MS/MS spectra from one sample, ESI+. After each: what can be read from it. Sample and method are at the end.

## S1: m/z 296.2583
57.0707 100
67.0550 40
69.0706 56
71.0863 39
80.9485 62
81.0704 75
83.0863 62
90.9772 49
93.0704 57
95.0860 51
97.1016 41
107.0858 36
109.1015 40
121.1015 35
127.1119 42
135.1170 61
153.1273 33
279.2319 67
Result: Ion formula C18H34NO2+; adduct and structure open. Confidence 1.00. RT = 367 s.
Fragment ions: 279.2319 = C18H31O2+; 153.1273 = C10H17O+; 135.1170 = C10H15+; 127.1119 = C8H15O+; 121.1015 = C9H13+; 109.1015 = C8H13+; 107.0858 = C8H11+; 97.1016 = C7H13+; 95.0860 = C7H11+; 93.0704 = C7H9+; 83.0863 = C6H11+; 81.0704 = C6H9+; 71.0863 = C5H11+; 69.0706 = C5H9+; 67.0550 = C5H7+; 57.0707 = C4H9+

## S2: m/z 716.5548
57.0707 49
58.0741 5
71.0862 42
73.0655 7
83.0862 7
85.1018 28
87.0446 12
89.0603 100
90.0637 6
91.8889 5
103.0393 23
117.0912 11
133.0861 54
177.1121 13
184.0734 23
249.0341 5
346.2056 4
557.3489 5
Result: Tentatively CCCCCCCCCCCCCCOCCOCCOCCOCCOCCOCCOCCOCCOCCOCCOCCO or a related isomer (C36H74O12, [M+NH4]+). Class: Organooxygen compounds. Confidence 0.55. RT = 367 s.
Structure candidates for C36H74O12 [M+NH4]+, most likely first: CCCCCCCCCCCCCCOCCOCCOCCOCCOCCOCCOCCOCCOCCOCCOCCO (0.55); none of these (0.45)
Fragment ions: 184.0734 = C9H12O4+•; 177.1121 = C8H17O4+; 133.0861 = C6H13O3+; 117.0912 = C6H13O2+; 103.0393 = C4H7O3+; 89.0603 = C4H9O2+; 87.0446 = C4H7O2+; 85.1018 = C6H13+; 83.0862 = C6H11+; 73.0655 = C4H9O+; 71.0862 = C5H11+; 57.0707 = C4H9+

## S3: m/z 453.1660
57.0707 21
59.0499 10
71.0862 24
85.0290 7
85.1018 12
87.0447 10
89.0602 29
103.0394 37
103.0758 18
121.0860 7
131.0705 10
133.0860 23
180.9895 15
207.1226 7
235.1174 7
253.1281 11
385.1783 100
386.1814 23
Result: Small ions: 133.0860 C6H13O3+, 131.0705 C6H11O3+, 121.0860 C5H13O3+, 103.0758 C5H11O2+, 103.0394 C4H7O3+, 89.0602 C4H9O2+, 87.0447 C4H7O2+, 85.1018 C6H13+, 85.0290 C4H5O2+. No formula scored well. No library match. RT = 368 s

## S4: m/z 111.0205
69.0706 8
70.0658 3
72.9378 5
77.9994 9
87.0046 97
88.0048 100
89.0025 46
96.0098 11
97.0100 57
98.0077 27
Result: Ion formula probably C2H8O3P+. This scan alone may not settle the call. Much of the strong signal is not assigned to this ion. RT = 368 s

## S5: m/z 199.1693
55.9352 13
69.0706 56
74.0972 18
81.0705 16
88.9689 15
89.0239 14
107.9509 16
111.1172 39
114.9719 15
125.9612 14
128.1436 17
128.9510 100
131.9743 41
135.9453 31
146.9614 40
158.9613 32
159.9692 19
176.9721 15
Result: Ion C12H23O2+, likely [M+H]+ of C12H22O2; structure open. Much of the strong signal is not assigned to this ion. RT = 369 s

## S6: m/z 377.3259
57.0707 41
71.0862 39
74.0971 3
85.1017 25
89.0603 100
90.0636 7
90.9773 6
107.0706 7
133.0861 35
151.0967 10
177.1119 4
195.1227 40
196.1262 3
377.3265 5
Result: Tentatively 2-[2-[2-(2-tridecoxyethoxy)ethoxy]ethoxy]ethanol, CCCCCCCCCCCCCOCCOCCOCCOCCO or a related isomer (C21H44O5, [M+H]+). Class: Organooxygen compounds. Confidence 0.58. RT = 369 s.
Structure candidates for C21H44O5 [M+H]+, most likely first: 2-[2-[2-(2-tridecoxyethoxy)ethoxy]ethoxy]ethanol, CCCCCCCCCCCCCOCCOCCOCCOCCO (0.58); none of these (0.42)
Fragment ions: 377.3265 = precursor; 195.1227 = C8H19O5+; 151.0967 = C6H15O4+; 107.0706 = C4H11O3+; 85.1017 = C6H13+; 71.0862 = C5H11+; 57.0707 = C4H9+

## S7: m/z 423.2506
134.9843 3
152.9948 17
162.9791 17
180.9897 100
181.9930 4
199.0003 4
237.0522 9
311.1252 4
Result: Tentatively dibutyl 2-dibutoxyphosphorylbutanedioate, CCCCOC(=O)CC(C(=O)OCCCC)P(=O)(OCCCC)OCCCC (C20H39O7P, [M+H]+). Class: Organic phosphonic acids and derivatives. Confidence 0.63. RT = 369 s.
Structure candidates for C20H39O7P [M+H]+, most likely first: dibutyl 2-dibutoxyphosphorylbutanedioate, CCCCOC(=O)CC(C(=O)OCCCC)P(=O)(OCCCC)OCCCC (0.63); none of these (0.37)
Fragment ions: 311.1252 = C12H24O7P+; 237.0522 = C8H14O6P+; 180.9897 = C4H6O6P+; 162.9791 = C4H4O5P+; 152.9948 = C3H6O5P+

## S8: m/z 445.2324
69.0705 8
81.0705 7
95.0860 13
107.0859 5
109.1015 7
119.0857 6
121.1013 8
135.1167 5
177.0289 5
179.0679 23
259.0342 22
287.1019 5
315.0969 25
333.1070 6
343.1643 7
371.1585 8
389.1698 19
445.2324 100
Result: Tentatively dibutyl 2-dibutoxyphosphorylbutanedioate, CCCCOC(=O)CC(C(=O)OCCCC)P(=O)(OCCCC)OCCCC (C20H39O7P, [M+Na]+). This scan alone may not settle the call. Confidence 0.60. RT = 369 s.
Structure candidates for C20H39O7P [M+Na]+, most likely first: dibutyl 2-dibutoxyphosphorylbutanedioate, CCCCOC(=O)CC(C(=O)OCCCC)P(=O)(OCCCC)OCCCC (0.60); none of these (0.40)
Fragment ions: 445.2324 = precursor; 389.1698 = C16H31NaO7P+; 343.1643 = C15H29NaO5P+; 333.1070 = C12H23NaO7P+; 315.0969 = C12H21NaO6P+; 287.1019 = C11H21NaO5P+; 259.0342 = C8H13NaO6P+; 179.0679 = C8H12NaO3+; 177.0289 = C4H11NaO4P+; 135.1167 = C10H15+; 121.1013 = C9H13+; 119.0857 = C9H11+; 109.1015 = C8H13+; 107.0859 = C8H11+; 95.0860 = C7H11+; 81.0705 = C6H9+; 69.0705 = C5H9+

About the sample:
Organism or sample type: Homo sapiens
Instrument: Q Exactive
Study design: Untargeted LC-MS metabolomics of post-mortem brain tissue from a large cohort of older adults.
Material: brain tissue
Study: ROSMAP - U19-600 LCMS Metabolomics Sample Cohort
